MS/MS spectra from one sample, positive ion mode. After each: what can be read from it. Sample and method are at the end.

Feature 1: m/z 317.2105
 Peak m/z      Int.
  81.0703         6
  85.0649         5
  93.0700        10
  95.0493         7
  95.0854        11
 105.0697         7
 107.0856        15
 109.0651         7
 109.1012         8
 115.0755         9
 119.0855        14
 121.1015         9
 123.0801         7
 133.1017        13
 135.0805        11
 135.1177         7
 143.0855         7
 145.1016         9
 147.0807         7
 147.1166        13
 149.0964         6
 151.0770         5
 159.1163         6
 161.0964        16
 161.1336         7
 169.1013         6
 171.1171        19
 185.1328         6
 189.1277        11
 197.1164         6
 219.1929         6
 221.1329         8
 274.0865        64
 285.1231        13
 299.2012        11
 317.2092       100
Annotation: Neutral losses: H2O to 299.2012. By mass alone: 171.1171 C13H15+, 169.1013 C13H13+, 149.0964 C10H13O+, 147.1166 C11H15+, 145.1016 C11H13+, 143.0855 C11H11+, 135.1177 C10H15+, 135.0805 C9H11O+, 133.1017 C10H13+, 121.1015 C9H13+, 119.0855 C9H11+, 115.0755 C6H11O2+, 109.1012 C8H13+, 109.0651 C7H9O+, 107.0856 C8H11+, 105.0697 C8H9+, 95.0854 C7H11+, 95.0493 C6H7O+, 93.0700 C7H9+, 85.0649 C5H9O+, 81.0703 C6H9+. Formula: undetermined. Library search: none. Observed at 4.2 min.

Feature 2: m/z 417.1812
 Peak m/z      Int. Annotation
  91.9057         1
 100.1158         1
 234.0920         1
 274.0868         9 C18H12NO2+
 288.1024         2
 289.0972         9 C18H13N2O2+
 301.0974        11 C19H13N2O2+
 304.0963         1
 312.1402         1
 315.1132         4 C20H15N2O2+
 328.1355         1
 330.1466         1
 357.1606        53 C23H21N2O2+ loss of C2H4O2
 391.4746         1
 417.1817       100 C25H25N2O4+ precursor
Annotation: Ion formula probably C25H25N2O4+. Confidence 0.65. Observed at 3.9 min.

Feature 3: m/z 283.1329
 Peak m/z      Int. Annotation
  81.0702         5   C6H9+
  84.9597         5
  86.0588         5
  95.0853         7  C7H11+
 105.0699         6   C8H9+
 107.0493        21  C7H7O+
 107.0854         8  C8H11+
 119.0855         6  C9H11+
 121.0648        16  C8H9O+
 126.9969         5
 131.0857        20 C10H11+
 133.0648        11  C9H9O+
 137.0599       100 C8H9O2+
 147.0805        11 C10H11O+
 151.0756        10 C9H11O2+
 159.0806        67 C11H11O+
 189.0918        32 C12H13O2+ loss of C6H6O
 219.1744         9
 239.2206        23
 240.2332         7
 254.2494         9
 265.2175        10
 283.1331        18 C18H19O3+ precursor
Annotation: Ion C18H19O3+, likely [M+H]+ of C18H18O3; structure open. Confidence 0.77. Observed at 4.2 min.
Structure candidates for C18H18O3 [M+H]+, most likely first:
  C=CC(C=Cc1ccc(OC)c(O)c1)c1ccc(O)cc1 7%
  Oc1ccc(C2Oc3ccc(O)cc3C3CCCC32)cc1 5%
  C=C(Cc1ccc(O)cc1)C(=C)c1ccc(OC)cc1O 4%
  other 84%

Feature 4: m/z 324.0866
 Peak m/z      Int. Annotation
  95.0857         2
 107.0492        16  C7H7O+
 121.0286         8 C7H5O2+
 132.0445         3
 144.0446         7 C9H6NO+
 170.0601         1
 179.1068         1
 188.0345         2
 232.9288         2
 236.0726         1
 246.0926         3
 249.0786         3
 250.9386         1
 257.1546         1
 260.0710         1
 264.0659       100 C16H10NO3+ loss of C2H4O2
 264.1018        31
 277.0752         1
 282.9048         2
 292.0607        13 C17H10NO4+ loss of CH4O
 292.0956         3
Annotation: Ion formula probably C18H14NO5+. Confidence 0.74. Observed at 4.1 min.

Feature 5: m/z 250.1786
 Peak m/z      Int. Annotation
  85.0283         1 C4H5O2+
  93.0700         1   C7H9+
  94.0654        14  C6H8N+
 110.0605         1 C6H8NO+
 187.1496         1
 222.0923        13
 226.9547         1
 232.1707         2
 233.1772         1
 250.1787       100 C13H25NNaO2+ precursor
Annotation: Ion C13H25NNaO2+, likely [M+Na]+ of C13H25NO2; structure open. This ion alone may not settle the call. Confidence 0.77. Observed at 3.8 min.

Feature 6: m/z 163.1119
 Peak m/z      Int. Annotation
  89.0597         5
  91.0542         3 C7H7+ loss of C4H8O
  93.0699         7 C7H9+ loss of C4H6O
  95.0853         2 C7H11+ loss of C4H4O
 105.0336        22 C7H5O+ loss of C4H10
 105.0699         5 C8H9+ loss of C3H6O
 105.0805         2
 106.0650         2
 107.0856        13 C8H11+ loss of C3H4O
 116.9660         3
 117.0696         3 C9H9+ loss of C2H6O
 119.0853         5 C9H11+ loss of C2H4O
 121.0648         3 C8H9O+ loss of C3H6
 121.1015        18 C9H13+ loss of C2H2O
 130.0655         2
 130.0778         3 C10H10+•
 132.0813         5
 135.1167        12 C10H15+ loss of CO
 139.9822        12
 140.0299        29
 145.1014        24 C11H13+ loss of H2O
 153.1809         3
 161.1644         2
 163.1117       100 C11H15O+ precursor
Annotation: Ion formula C11H15O+; adduct and structure open. Confidence 1.00. Observed at 3.3 min.

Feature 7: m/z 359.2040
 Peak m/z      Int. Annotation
 140.1133         1
 140.1434         4 C9H18N+
 177.0885       100 C7H9N6+
 207.0991        37
 251.9500         2
 253.1409         4 C10H17N6O2+
 263.2463         1
 268.3178         1
 283.1509         4 C11H19N6O3+ loss of C3H8O2
 289.0982         6
Annotation: Ion formula C14H27N6O5+; adduct and structure open. Confidence 0.97. Observed at 3.1 min.
Structure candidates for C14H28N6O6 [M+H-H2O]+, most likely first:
  COCN(CO)c1nc(N(COC)COC)nc(N(COC)COC)n1 30%
  other 70%

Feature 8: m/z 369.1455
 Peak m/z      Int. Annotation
 121.0286       100 C7H5O2+
 172.0396        28 C10H6NO2+
 230.0451         4
 292.0610        76 C17H10NO4+ loss of C3H11NO
Annotation: Ion C20H21N2O5+, likely [M+H]+ of C20H20N2O5; structure open. Confidence 0.73. Observed at 3.7 min.

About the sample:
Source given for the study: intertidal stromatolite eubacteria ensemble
Acquired on: Q Exactive
Preparation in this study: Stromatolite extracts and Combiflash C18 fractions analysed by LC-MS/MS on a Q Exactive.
Study design: Stromatolite samples from an intertidal pool were profiled by LC-MS/MS for natural products. Four subsamples (flags) were extracted, and one bulk extract was separated into C18 flash chromatography fractions.
Sample: setting: intertidal pool
Project: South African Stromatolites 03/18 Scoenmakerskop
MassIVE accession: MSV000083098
